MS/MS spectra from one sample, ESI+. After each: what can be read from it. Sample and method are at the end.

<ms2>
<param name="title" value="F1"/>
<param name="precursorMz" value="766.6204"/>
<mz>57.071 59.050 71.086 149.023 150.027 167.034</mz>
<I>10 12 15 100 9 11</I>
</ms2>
By mass alone: 71.086 C5H11+, 59.050 C3H7O+, 57.071 C4H9+. tR 2733 s.

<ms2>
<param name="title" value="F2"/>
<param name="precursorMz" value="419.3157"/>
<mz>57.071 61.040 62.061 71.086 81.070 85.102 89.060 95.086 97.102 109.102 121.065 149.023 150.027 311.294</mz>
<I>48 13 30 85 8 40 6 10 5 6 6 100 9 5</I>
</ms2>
By mass alone: 121.065 C8H9O+, 109.102 C8H13+, 95.086 C7H11+, 89.060 C4H9O2+, 85.102 C6H13+, 81.070 C6H9+, 71.086 C5H11+, 62.061 C2H8NO+, 57.071 C4H9+. tR 2733 s.

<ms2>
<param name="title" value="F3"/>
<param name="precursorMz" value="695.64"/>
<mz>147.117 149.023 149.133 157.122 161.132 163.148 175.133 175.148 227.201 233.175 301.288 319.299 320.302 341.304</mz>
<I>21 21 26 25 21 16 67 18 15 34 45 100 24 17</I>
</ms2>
By mass alone: 149.133 C11H17+. tR 2736 s.

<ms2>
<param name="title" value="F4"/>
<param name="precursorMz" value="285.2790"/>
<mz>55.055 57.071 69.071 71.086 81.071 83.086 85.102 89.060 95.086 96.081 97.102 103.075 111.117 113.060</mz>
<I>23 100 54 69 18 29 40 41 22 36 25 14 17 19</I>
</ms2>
By mass alone: 111.117 C8H15+, 97.102 C7H13+, 89.060 C4H9O2+, 85.102 C6H13+, 83.086 C6H11+, 81.071 C6H9+, 71.086 C5H11+, 69.071 C5H9+, 57.071 C4H9+, 55.055 C4H7+. Commonly read as 89.060 (polyethylene glycol unit), though other structures fit. tR 2737 s.

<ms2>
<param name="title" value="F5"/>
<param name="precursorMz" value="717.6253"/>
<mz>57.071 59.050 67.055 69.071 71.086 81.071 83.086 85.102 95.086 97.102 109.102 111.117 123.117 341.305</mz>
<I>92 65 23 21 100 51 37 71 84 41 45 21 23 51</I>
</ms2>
By mass alone: 123.117 C9H15+, 111.117 C8H15+, 109.102 C8H13+, 97.102 C7H13+, 95.086 C7H11+, 85.102 C6H13+, 83.086 C6H11+, 81.071 C6H9+, 71.086 C5H11+, 69.071 C5H9+, 67.055 C5H7+, 59.050 C3H7O+, 57.071 C4H9+. tR 2738 s.

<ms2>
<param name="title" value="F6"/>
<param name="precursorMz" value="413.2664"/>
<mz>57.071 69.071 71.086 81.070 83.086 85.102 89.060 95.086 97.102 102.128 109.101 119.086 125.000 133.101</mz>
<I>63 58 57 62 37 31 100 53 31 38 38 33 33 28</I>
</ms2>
By mass alone: 119.086 C9H11+, 109.101 C8H13+, 102.128 C6H16N+, 97.102 C7H13+, 95.086 C7H11+, 89.060 C4H9O2+, 85.102 C6H13+, 83.086 C6H11+, 81.070 C6H9+, 71.086 C5H11+, 69.071 C5H9+, 57.071 C4H9+. Commonly read as 89.060 (polyethylene glycol unit), though other structures fit. tR 2739 s.

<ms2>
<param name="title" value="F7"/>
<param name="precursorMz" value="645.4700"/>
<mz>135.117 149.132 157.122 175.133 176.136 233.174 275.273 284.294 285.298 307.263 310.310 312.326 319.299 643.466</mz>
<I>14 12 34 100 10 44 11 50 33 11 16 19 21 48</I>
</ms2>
By mass alone: 149.132 C11H17+, 135.117 C10H15+. tR 2740 s.

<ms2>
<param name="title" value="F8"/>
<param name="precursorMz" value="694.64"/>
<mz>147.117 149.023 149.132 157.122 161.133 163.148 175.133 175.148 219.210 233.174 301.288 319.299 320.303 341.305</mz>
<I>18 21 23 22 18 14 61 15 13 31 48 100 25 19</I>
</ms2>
By mass alone: 163.148 C12H19+, 161.133 C12H17+, 149.132 C11H17+. tR 2740 s.

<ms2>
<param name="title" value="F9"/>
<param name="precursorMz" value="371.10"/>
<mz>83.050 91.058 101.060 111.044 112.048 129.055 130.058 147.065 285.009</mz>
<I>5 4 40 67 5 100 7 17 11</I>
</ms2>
By mass alone: 111.044 C6H7O2+, 101.060 C5H9O2+. tR 2741 s.

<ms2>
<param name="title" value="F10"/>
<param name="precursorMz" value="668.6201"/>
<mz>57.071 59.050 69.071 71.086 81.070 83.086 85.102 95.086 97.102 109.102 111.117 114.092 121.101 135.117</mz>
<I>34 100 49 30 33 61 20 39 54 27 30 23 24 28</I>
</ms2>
By mass alone: 135.117 C10H15+, 121.101 C9H13+, 114.092 C6H12NO+, 111.117 C8H15+, 109.102 C8H13+, 97.102 C7H13+, 95.086 C7H11+, 85.102 C6H13+, 83.086 C6H11+, 81.070 C6H9+, 71.086 C5H11+, 69.071 C5H9+, 59.050 C3H7O+, 57.071 C4H9+. tR 2744 s.

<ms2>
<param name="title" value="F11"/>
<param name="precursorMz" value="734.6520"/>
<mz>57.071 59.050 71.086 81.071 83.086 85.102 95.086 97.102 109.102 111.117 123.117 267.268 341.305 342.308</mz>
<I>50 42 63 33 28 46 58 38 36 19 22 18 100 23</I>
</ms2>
By mass alone: 123.117 C9H15+, 111.117 C8H15+, 109.102 C8H13+, 97.102 C7H13+, 95.086 C7H11+, 85.102 C6H13+, 83.086 C6H11+, 81.071 C6H9+, 71.086 C5H11+, 59.050 C3H7O+, 57.071 C4H9+. tR 2744 s.

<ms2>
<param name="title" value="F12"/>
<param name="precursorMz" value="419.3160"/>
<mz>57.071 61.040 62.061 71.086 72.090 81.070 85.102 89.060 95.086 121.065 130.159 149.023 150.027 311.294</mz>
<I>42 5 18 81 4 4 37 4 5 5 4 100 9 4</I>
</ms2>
By mass alone: 95.086 C7H11+, 85.102 C6H13+, 71.086 C5H11+, 62.061 C2H8NO+, 57.071 C4H9+. tR 2744 s.

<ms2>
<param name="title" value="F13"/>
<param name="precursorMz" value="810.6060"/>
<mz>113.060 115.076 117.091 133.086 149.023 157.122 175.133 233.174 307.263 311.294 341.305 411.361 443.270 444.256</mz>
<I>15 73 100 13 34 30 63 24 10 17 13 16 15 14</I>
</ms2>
By mass alone: 115.076 C6H11O2+, 113.060 C6H9O2+. tR 2745 s.

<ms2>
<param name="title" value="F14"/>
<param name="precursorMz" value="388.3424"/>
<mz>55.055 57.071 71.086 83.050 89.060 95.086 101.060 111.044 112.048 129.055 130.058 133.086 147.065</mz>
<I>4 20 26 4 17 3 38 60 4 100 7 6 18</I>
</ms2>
By mass alone: 111.044 C6H7O2+, 101.060 C5H9O2+, 89.060 C4H9O2+, 71.086 C5H11+, 57.071 C4H9+. Commonly read as 89.060 (polyethylene glycol unit), though other structures fit. tR 2748 s.

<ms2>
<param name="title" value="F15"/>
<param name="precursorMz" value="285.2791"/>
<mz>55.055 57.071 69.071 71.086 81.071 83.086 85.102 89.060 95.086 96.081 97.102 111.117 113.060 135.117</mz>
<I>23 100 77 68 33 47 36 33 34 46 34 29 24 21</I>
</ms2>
By mass alone: 111.117 C8H15+, 97.102 C7H13+, 89.060 C4H9O2+, 85.102 C6H13+, 83.086 C6H11+, 81.071 C6H9+, 71.086 C5H11+, 69.071 C5H9+, 57.071 C4H9+, 55.055 C4H7+. Commonly read as 89.060 (polyethylene glycol unit), though other structures fit. tR 2748 s.

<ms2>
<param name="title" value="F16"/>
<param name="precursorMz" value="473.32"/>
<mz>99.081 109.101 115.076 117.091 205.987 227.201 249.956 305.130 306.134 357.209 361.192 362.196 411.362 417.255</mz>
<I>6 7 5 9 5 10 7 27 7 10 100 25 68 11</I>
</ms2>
By mass alone: 115.076 C6H11O2+, 109.101 C8H13+, 99.081 C6H11O+. tR 2748 s.

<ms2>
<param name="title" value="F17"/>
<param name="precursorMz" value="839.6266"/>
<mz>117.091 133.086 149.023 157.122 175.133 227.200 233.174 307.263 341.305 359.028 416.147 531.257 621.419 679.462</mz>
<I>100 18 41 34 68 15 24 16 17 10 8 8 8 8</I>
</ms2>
By mass alone: 117.091 C6H13O2+. tR 2749 s.

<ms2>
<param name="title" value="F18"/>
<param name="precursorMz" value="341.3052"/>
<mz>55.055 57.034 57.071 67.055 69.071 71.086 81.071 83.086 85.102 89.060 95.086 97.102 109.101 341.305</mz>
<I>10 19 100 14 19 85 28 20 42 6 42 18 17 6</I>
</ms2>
By mass alone: 109.101 C8H13+, 97.102 C7H13+, 95.086 C7H11+, 89.060 C4H9O2+, 85.102 C6H13+, 83.086 C6H11+, 81.071 C6H9+, 71.086 C5H11+, 69.071 C5H9+, 67.055 C5H7+, 57.071 C4H9+. tR 2750 s.

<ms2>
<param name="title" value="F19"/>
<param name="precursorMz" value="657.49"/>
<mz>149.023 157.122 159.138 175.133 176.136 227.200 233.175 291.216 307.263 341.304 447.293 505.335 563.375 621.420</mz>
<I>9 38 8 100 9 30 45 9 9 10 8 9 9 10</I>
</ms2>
Unknown. tR 2750 s.

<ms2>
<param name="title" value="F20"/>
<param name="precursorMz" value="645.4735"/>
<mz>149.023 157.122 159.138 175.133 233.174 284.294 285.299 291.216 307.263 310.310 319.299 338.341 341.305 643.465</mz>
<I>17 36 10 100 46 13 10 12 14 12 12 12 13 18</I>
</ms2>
No annotation. tR 2750 s.

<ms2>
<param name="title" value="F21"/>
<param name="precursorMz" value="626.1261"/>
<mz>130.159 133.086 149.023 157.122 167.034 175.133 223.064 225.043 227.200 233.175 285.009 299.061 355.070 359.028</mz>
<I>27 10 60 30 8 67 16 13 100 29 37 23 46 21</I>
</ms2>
Reads as siloxane background ion. A better scan would help confirm this. tR 2752 s.

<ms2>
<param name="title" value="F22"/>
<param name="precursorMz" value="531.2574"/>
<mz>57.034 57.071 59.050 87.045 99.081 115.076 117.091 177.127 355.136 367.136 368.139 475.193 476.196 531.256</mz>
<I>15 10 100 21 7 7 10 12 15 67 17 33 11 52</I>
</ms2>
By mass alone: 117.091 C6H13O2+, 115.076 C6H11O2+, 99.081 C6H11O+, 87.045 C4H7O2+, 59.050 C3H7O+, 57.071 C4H9+, 57.034 C3H5O+. tR 2753 s.

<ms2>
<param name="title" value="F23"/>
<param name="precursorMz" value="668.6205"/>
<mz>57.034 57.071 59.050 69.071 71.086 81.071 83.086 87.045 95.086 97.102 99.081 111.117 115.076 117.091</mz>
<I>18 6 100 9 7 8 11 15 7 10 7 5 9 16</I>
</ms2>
By mass alone: 117.091 C6H13O2+, 115.076 C6H11O2+, 111.117 C8H15+, 99.081 C6H11O+, 97.102 C7H13+, 95.086 C7H11+, 87.045 C4H7O2+, 83.086 C6H11+, 81.071 C6H9+, 71.086 C5H11+, 69.071 C5H9+, 59.050 C3H7O+, 57.071 C4H9+, 57.034 C3H5O+. tR 2754 s.

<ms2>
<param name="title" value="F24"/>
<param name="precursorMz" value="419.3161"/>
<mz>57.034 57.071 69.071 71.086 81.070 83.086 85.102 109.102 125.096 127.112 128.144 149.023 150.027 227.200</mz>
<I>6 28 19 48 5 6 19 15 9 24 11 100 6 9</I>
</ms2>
By mass alone: 128.144 C8H18N+, 109.102 C8H13+, 85.102 C6H13+, 83.086 C6H11+, 81.070 C6H9+, 71.086 C5H11+, 69.071 C5H9+, 57.071 C4H9+, 57.034 C3H5O+. tR 2754 s.

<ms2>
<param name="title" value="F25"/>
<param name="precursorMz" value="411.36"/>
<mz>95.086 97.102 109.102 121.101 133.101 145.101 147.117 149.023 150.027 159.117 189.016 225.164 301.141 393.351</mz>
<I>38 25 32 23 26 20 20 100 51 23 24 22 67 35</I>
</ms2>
By mass alone: 159.117 C12H15+, 145.101 C11H13+, 121.101 C9H13+, 109.102 C8H13+, 97.102 C7H13+, 95.086 C7H11+. tR 2755 s.

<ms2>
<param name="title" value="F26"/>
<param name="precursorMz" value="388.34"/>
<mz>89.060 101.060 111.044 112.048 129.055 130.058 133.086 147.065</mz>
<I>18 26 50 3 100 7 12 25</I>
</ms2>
By mass alone: 111.044 C6H7O2+, 101.060 C5H9O2+, 89.060 C4H9O2+. Commonly read as 89.060 (polyethylene glycol unit), though other structures fit. tR 2759 s.

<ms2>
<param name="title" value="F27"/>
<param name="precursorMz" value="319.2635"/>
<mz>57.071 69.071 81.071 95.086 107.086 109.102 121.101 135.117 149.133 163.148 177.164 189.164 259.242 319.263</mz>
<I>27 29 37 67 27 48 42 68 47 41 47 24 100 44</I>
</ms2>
By mass alone: 163.148 C12H19+, 149.133 C11H17+, 135.117 C10H15+, 121.101 C9H13+, 109.102 C8H13+, 107.086 C8H11+, 95.086 C7H11+, 81.071 C6H9+, 69.071 C5H9+, 57.071 C4H9+. tR 2760 s.

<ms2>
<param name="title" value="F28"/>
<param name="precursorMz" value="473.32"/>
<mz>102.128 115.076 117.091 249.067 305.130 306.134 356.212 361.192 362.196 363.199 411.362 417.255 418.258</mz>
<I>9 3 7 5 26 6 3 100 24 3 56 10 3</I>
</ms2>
By mass alone: 117.091 C6H13O2+, 102.128 C6H16N+. tR 2760 s.

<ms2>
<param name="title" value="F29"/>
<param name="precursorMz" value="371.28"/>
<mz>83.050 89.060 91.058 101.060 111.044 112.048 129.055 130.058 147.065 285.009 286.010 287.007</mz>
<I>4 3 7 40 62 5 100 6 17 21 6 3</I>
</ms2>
By mass alone: 111.044 C6H7O2+, 101.060 C5H9O2+. tR 2761 s.

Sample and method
Sample origin: Theonella swinhoei
MS platform: Q Exactive
Preparation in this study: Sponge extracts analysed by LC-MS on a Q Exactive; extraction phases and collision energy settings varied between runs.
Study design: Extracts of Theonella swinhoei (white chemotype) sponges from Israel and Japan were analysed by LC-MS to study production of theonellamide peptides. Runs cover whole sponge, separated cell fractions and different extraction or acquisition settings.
Study: Theonella swinhoei (white chemotype)
MassIVE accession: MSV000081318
